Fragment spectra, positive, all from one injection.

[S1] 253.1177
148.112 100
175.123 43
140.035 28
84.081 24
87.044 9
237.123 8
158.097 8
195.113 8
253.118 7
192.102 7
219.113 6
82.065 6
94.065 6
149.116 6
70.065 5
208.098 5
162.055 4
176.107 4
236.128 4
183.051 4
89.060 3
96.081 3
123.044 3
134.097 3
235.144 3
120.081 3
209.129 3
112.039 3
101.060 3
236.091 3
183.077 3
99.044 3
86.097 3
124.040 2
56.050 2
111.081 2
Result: Ion formula probably C12H17N2O4+. Retention time: 46 s.
Peak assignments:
- 70.065: C4H8N+ loss of C8H9NO4
- 82.065: C5H8N+ loss of C7H9NO4
- 84.081: C5H10N+ loss of C7H7NO4
- 87.044: C4H7O2+ loss of C8H10N2O2
- 94.065: C6H8N+ loss of C6H9NO4
- 140.035: C6H6NO3+ loss of C6H11NO
- 148.112: C10H14N+ loss of C2H3NO4
- 158.097: C11H12N+ loss of CH5NO4
- 162.055: C9H8NO2+ loss of C3H9NO2
- 175.123: C11H15N2+ loss of CH2O4
- 176.107: C11H14NO+ loss of CH3NO3
- 192.102: C11H14NO2+ loss of CH3NO2
- 195.113: C10H15N2O2+ loss of C2H2O2
- 208.098: C11H14NO3+ loss of CH3NO
- 253.118: C12H17N2O4+ precursor

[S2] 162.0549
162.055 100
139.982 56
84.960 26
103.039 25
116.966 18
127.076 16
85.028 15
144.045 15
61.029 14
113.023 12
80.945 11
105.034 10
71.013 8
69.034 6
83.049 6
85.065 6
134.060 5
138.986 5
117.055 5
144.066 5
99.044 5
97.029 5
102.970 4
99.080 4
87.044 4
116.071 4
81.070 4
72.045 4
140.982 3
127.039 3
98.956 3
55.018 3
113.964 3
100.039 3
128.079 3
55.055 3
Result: Ion formula probably C9H8NO2+. Much of the strong signal is not assigned to this ion. Retention time: 44 s.

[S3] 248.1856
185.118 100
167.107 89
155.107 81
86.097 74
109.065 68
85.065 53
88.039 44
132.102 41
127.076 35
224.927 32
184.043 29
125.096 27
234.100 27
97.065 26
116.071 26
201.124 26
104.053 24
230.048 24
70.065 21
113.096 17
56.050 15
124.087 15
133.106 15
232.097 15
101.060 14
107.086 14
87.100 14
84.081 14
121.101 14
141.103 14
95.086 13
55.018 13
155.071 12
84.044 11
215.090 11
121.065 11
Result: Ion formula probably C12H26NO4+. Retention time: 44 s.
Peak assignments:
- 55.018: C3H3O+ loss of C9H23NO3
- 85.065: C5H9O+ loss of C7H17NO3
- 95.086: C7H11+ loss of C5H15NO4
- 97.065: C6H9O+ loss of C6H17NO3
- 101.060: C5H9O2+ loss of C7H17NO2
- 107.086: C8H11+ loss of C4H15NO4
- 109.065: C7H9O+ loss of C5H17NO3
- 113.096: C7H13O+ loss of C5H13NO3
- 121.065: C8H9O+ loss of C4H17NO3
- 121.101: C9H13+ loss of C3H13NO4
- 125.096: C8H13O+ loss of C4H13NO3
- 127.076: C7H11O2+ loss of C5H15NO2
- 155.107: C9H15O2+ loss of C3H11NO2
- 167.107: C10H15O2+ loss of C2H11NO2
- 185.118: C10H17O3+ loss of C2H9NO

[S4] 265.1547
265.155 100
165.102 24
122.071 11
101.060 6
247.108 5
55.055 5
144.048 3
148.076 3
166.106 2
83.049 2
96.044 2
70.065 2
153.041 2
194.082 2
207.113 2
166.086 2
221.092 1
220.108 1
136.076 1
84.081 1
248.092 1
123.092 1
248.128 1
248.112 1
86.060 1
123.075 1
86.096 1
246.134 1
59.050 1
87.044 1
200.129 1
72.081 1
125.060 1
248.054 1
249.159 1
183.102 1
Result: Ion formula C14H21N2O3+; adduct and structure open. A better scan would help confirm this. Retention time: 45 s.
Peak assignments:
- 55.055: C4H7+
- 70.065: C4H8N+ loss of C10H13NO3
- 83.049: C5H7O+ loss of C9H14N2O2
- 84.081: C5H10N+ loss of C9H11NO3
- 86.060: C4H8NO+ loss of C10H13NO2
- 86.096: C5H12N+ loss of C9H9NO3
- 96.044: C5H6NO+ loss of C9H15NO2
- 101.060: C5H9O2+ loss of C9H12N2O
- 123.092: C7H11N2+ loss of C7H10O3
- 136.076: C8H10NO+ loss of C6H11NO2
- 148.076: C9H10NO+ loss of C5H11NO2
- 165.102: C9H13N2O+ loss of C5H8O2
- 166.086: C9H12NO2+ loss of C5H9NO
- 194.082: C10H12NO3+ loss of C4H9N
- 207.113: C11H15N2O2+ loss of C3H6O
- 221.092: C11H13N2O3+ loss of C3H8
- 248.128: C14H18NO3+ loss of NH3
- 265.155: C14H21N2O3+ precursor

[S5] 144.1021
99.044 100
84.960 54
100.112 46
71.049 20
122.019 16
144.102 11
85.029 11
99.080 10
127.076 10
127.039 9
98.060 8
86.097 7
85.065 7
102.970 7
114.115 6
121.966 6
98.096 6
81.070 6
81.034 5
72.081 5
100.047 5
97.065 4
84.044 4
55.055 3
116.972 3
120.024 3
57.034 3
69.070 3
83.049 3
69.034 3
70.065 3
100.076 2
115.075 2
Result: Ion formula probably C7H14NO2+. Retention time: 44 s.
Peak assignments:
- 71.049: C4H7O+ loss of C3H7NO
- 72.081: C4H10N+ loss of C3H4O2
- 81.034: C5H5O+ loss of C2H9NO
- 81.070: C6H9+ loss of CH5NO2
- 85.029: C4H5O2+ loss of C3H9N
- 85.065: C5H9O+ loss of C2H5NO
- 86.097: C5H12N+ loss of C2H2O2
- 97.065: C6H9O+ loss of CH5NO
- 98.060: C5H8NO+ loss of C2H6O
- 98.096: C6H12N+ loss of CH2O2
- 99.044: C5H7O2+ loss of C2H7N
- 99.080: C6H11O+ loss of CH3NO
- 100.112: C6H14N+ loss of CO2
- 127.076: C7H11O2+ loss of NH3
- 144.102: C7H14NO2+ precursor

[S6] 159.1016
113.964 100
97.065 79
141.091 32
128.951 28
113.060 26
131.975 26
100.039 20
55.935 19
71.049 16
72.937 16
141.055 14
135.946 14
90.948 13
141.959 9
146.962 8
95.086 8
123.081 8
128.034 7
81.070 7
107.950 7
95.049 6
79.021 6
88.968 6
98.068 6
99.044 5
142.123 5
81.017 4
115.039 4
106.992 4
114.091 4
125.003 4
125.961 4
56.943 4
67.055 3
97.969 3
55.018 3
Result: Ion C8H15O3+, likely [M+H]+ of C8H14O3; structure open. Much of the strong signal is not assigned to this ion. Retention time: 45 s.

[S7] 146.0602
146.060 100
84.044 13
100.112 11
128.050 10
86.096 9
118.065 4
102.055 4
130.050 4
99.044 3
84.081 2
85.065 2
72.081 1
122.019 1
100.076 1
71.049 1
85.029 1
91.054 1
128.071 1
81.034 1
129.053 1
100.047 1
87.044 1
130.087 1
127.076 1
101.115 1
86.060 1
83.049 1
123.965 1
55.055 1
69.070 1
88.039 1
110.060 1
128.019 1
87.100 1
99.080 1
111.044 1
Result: Ion formula C9H8NO+; adduct and structure open. A better scan would help confirm this. Retention time: 47 s.

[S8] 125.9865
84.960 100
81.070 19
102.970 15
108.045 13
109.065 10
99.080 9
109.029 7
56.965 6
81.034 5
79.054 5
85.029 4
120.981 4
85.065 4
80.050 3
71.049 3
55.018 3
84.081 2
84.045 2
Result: Reads as calcium adduct ion (CaC3H4NO2+). Retention time: 44 s.

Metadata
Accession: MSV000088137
